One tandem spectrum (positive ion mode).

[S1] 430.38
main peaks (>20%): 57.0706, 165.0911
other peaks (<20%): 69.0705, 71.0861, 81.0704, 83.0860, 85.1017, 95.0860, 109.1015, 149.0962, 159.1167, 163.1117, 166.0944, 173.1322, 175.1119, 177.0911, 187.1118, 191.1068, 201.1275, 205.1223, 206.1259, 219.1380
Low-mass fragments fit 163.1117 C11H15O+, 149.0962 C10H13O+, 109.1015 C8H13+, 95.0860 C7H11+, 85.1017 C6H13+, 81.0704 C6H9+, 71.0861 C5H11+. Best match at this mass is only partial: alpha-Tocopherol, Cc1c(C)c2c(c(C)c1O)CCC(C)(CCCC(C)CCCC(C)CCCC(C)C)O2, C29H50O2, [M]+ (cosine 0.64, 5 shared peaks). Elutes at 9.5 min.

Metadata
Source: Euphorbiaceae
Acquired on: Q-Exactive Plus
Preparation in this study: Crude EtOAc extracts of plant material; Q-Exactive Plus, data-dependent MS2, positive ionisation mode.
Method: Q-Exactive Plus, ddMS2, positive mode
Material: plant crude extract
Extract: ethyl acetate
Setting: New Caledonia
Study: New Caledonian Euphorbiaceae part1
